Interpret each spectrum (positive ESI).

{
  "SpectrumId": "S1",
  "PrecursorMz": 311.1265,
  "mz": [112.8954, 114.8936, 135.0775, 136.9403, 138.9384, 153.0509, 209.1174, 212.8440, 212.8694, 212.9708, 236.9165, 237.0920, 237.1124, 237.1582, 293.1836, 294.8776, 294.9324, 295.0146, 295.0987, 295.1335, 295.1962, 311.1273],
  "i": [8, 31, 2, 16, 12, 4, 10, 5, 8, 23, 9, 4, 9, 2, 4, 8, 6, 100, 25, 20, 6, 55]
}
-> Best ion formula, uncertain: C19H19O4+. The call may need more than this one scan. Much of the strong signal is not assigned to this ion. Retention time: 26 s.

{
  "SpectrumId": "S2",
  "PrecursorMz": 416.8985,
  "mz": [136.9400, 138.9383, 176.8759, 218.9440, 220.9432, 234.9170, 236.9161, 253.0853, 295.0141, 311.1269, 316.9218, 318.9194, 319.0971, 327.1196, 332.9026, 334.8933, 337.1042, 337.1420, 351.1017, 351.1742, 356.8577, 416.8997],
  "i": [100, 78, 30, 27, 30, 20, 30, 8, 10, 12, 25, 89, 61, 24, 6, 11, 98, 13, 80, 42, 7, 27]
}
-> Reads as inorganic or metal-containing ion. Retention time: 27 s.

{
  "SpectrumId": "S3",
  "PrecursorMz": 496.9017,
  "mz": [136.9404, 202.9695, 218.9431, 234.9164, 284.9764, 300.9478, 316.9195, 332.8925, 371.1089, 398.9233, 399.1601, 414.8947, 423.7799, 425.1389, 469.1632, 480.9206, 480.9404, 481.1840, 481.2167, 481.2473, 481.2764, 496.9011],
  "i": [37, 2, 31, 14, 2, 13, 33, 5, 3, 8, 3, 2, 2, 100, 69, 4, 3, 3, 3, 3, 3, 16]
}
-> Reads as inorganic or metal-containing ion. Retention time: 27 s.

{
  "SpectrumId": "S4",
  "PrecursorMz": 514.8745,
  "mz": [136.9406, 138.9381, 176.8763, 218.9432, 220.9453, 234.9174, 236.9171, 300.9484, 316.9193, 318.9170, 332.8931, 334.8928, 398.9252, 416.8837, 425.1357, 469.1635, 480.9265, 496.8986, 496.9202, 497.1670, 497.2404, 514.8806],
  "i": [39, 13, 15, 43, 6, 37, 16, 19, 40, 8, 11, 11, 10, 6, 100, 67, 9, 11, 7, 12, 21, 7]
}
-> Reads as inorganic or metal-containing ion. Retention time: 27 s.

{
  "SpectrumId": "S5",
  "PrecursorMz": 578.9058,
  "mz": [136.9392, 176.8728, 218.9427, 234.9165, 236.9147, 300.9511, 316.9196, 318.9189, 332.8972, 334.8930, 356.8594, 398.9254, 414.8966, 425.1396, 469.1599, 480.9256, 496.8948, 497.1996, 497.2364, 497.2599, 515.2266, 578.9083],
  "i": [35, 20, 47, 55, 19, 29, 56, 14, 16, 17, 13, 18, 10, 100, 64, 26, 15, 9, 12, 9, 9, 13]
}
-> Reads as inorganic or metal-containing ion. Retention time: 27 s.

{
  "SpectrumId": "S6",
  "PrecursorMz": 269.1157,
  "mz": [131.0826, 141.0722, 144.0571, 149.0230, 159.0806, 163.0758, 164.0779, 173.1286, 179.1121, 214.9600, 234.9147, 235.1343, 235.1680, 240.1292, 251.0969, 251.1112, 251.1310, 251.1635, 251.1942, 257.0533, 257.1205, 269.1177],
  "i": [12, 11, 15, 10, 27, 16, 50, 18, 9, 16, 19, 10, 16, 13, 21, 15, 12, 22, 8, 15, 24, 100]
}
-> No confident formula. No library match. Retention time: 29 s.

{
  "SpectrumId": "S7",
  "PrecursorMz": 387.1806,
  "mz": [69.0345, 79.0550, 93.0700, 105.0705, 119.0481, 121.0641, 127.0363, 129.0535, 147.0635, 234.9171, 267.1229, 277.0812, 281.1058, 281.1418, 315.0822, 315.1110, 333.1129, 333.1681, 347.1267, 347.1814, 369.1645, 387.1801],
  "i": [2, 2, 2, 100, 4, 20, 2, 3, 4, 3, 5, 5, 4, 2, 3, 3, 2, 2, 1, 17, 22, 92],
  "annotation": ["", "", "", "C8H9+", "C8H7O+", "C8H9O+", "", "", "", "", "C14H19O5+", "", "", "", "", "", "", "", "", "", "", "C22H27O6+ (precursor)"]
}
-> C22H27O6+; most likely C22H26O6 as [M+H]+. No structure assigned. A better scan would help confirm this. Retention time: 30 s.
Structure candidates for C22H26O6 [M+H]+, most likely first: 31% Cc1ccc(C2OC3COC(c4ccc(C)cc4)OC3C(C(O)CO)O2)cc1; 7% Cc1ccccc1C1OC2COC(c3ccccc3C)OC2C(C(O)CO)O1; 5% Cc1ccc(C2OC3COC(c4ccccc4C)OC3C(C(O)CO)O2)cc1; 5% Cc1cccc(C2OC3COC(c4cccc(C)c4)OC3C(C(O)CO)O2)c1; 52% not listed

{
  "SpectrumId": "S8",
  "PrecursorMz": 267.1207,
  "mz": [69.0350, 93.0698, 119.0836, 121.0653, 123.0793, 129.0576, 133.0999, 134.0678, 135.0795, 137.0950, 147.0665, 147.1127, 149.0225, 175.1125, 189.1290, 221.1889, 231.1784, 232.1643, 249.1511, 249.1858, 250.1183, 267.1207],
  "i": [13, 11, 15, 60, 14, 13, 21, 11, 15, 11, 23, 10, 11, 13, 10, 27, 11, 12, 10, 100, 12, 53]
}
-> Best ion formula, uncertain: C12H20NaO5+. The call may need more than this one scan. Retention time: 31 s.

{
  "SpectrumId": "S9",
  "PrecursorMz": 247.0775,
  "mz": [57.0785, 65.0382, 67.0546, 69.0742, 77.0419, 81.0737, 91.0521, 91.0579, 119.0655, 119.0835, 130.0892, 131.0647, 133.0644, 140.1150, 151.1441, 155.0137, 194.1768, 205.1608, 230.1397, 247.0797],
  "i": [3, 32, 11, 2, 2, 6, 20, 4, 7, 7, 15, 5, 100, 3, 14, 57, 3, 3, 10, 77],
  "annotation": ["", "C5H5+", "C5H7+", "", "", "", "", "", "", "", "", "", "C9H9O+", "", "", "", "", "", "", "C14H15O2S+ (precursor)"]
}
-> Best ion formula, uncertain: C14H15O2S+. Retention time: 36 s.
Structure candidates for C14H14O2S [M+H]+, most likely first: 38% 1-methyl-4-(4-methylphenyl)sulfonylbenzene, Cc1ccc(S(=O)(=O)c2ccc(C)cc2)cc1; 62% not listed

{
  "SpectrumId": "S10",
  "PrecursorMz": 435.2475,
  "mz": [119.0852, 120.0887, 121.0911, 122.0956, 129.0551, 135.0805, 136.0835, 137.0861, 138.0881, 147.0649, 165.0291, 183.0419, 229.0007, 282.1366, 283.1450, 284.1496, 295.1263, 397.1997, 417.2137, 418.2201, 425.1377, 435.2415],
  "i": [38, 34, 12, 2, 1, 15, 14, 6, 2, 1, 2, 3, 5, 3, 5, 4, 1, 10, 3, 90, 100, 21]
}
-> Losses from the precursor: NH3 to 418.2201. By mass alone: 119.0852 C9H11+. No confident formula. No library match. Retention time: 37 s.

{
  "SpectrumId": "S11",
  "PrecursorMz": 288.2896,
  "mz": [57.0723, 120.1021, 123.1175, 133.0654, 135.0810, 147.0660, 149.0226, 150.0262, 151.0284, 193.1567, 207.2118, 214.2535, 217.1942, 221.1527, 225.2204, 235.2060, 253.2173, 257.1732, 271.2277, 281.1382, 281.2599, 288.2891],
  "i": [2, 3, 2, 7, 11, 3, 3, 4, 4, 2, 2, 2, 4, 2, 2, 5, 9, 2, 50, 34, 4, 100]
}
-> By mass alone: 120.1021 C5H14NO2+. No confident formula. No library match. Retention time: 42 s.

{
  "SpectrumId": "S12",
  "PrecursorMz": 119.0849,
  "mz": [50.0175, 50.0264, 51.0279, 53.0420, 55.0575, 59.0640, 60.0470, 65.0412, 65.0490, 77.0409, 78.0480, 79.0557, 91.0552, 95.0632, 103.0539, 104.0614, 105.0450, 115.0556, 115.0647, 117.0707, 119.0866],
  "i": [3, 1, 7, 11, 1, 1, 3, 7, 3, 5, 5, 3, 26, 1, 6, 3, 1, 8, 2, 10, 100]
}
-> By mass alone: 117.0707 C9H9+, 103.0539 C8H7+. No confident formula. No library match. Retention time: 44 s.

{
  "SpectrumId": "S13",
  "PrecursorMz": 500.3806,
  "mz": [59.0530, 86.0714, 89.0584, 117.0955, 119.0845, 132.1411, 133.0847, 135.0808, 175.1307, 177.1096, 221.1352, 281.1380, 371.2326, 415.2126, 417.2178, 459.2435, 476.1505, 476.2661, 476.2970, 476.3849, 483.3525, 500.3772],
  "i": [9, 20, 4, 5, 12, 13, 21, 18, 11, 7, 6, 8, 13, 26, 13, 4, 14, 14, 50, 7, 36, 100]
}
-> Best ion formula, uncertain: C24H54NO9+. The call may need more than this one scan. Retention time: 44 s.

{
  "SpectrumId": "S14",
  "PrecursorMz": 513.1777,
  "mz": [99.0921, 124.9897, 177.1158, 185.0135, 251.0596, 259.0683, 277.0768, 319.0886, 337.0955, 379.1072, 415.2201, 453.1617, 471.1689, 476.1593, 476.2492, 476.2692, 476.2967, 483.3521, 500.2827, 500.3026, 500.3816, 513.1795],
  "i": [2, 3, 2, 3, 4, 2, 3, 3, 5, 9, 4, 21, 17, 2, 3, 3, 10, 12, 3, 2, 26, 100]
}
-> Losses from the precursor: C2H2O to 471.1689. By mass alone: 99.0921 C5H11N2+. No confident formula. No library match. Retention time: 44 s.

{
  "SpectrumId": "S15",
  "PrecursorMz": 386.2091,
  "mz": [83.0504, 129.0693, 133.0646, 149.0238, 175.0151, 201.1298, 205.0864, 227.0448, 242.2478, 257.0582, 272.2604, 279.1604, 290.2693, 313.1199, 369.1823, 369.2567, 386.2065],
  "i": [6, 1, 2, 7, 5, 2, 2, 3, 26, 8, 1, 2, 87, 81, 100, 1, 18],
  "annotation": ["", "", "", "", "C6H8O4P+", "", "", "", "", "C11H14O5P+", "", "", "", "C15H22O5P+ loss of C4H11N", "C19H30O5P+ loss of NH3", "", "C19H33NO5P+ (precursor)"]
}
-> Best ion formula, uncertain: C19H33NO5P+. Retention time: 46 s.

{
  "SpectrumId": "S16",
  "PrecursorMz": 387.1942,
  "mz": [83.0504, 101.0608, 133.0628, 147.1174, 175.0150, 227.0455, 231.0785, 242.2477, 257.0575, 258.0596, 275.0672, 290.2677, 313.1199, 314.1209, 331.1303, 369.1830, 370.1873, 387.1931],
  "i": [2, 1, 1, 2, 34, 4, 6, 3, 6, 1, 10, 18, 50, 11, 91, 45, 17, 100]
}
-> Losses from the precursor: H2O to 369.1830, C4H8 to 331.1303. No confident formula. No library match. Retention time: 47 s.

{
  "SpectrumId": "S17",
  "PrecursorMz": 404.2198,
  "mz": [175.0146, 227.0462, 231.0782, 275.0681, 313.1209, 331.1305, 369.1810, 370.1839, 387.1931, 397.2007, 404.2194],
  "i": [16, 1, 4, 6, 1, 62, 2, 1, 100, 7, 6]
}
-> Losses from the precursor: NH3 to 387.1931. Tentative formulas, best first: C19H35NO6P+ (82% of fragment height); C24H31NNaO3+ (82% of fragment height). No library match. Retention time: 47 s.

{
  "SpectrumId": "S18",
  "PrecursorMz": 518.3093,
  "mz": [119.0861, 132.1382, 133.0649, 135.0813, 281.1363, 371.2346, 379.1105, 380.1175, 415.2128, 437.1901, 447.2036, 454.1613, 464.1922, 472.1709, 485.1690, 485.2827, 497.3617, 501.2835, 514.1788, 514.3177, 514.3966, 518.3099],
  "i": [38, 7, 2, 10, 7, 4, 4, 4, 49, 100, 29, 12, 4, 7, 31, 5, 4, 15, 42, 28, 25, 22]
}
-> Losses from the precursor: NH3 to 501.2835. By mass alone: 135.0813 C9H11O+, 132.1382 C7H18NO+, 119.0861 C9H11+. No confident formula. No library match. Retention time: 48 s.

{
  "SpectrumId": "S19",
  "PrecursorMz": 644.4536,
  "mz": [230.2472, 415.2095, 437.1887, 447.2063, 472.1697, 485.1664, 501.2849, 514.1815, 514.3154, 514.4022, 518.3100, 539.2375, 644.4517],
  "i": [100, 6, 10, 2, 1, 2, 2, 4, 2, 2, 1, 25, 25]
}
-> Tentative formulas, best first: C38H62NO7+ (56% of fragment height). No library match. Retention time: 48 s.

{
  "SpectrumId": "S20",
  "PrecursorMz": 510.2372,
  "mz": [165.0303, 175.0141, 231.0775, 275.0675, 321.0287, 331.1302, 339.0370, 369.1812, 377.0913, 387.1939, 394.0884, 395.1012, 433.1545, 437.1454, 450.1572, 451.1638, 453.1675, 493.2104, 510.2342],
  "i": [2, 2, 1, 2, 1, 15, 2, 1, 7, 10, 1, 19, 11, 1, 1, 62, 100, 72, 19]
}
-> Losses from the precursor: NH3 to 493.2104, C3H9N to 451.1638. Tentative formulas, best first: C29H33N3NaO4+ (91% of fragment height). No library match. Retention time: 50 s.

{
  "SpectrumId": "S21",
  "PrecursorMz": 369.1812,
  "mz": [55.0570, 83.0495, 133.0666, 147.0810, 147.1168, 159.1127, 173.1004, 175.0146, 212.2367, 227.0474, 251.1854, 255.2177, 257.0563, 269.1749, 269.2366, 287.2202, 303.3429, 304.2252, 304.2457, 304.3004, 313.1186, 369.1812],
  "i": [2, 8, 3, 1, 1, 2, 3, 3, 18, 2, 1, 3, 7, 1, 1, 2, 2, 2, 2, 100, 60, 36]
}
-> Ion formula C21H25N2O4+; adduct and structure open. A better scan would help confirm this. Much of the strong signal is not assigned to this ion. Retention time: 51 s.

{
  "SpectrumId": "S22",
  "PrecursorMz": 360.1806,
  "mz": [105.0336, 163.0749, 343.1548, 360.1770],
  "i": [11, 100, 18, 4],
  "annotation": ["C7H5O+", "C10H11O2+", "C20H23O5+ loss of NH3", "C20H26NO5+ (precursor)"]
}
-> Tentatively Di(propylene glycol) dibenzoate, CC(COCC(C)OC(=O)c1ccccc1)OC(=O)c1ccccc1 or a related isomer (C20H22O5, [M+NH4]+). Retention time: 54 s.
Structure candidates for C20H22O5 [M+NH4]+, most likely first: 40% Di(propylene glycol) dibenzoate, CC(COCC(C)OC(=O)c1ccccc1)OC(=O)c1ccccc1; 8% 3-(3-benzoyloxypropoxy)propyl benzoate, O=C(OCCCOCCCOC(=O)c1ccccc1)c1ccccc1; 4% 2-(2-benzoyloxypropoxy)propyl benzoate, CC(COC(=O)c1ccccc1)OCC(C)OC(=O)c1ccccc1; 3% 2-(1-benzoyloxypropan-2-yloxy)propyl benzoate, CC(COC(=O)c1ccccc1)OC(C)COC(=O)c1ccccc1; 45% not listed

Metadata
Method: QTOF positive mode
Run type: pooled QC
Project: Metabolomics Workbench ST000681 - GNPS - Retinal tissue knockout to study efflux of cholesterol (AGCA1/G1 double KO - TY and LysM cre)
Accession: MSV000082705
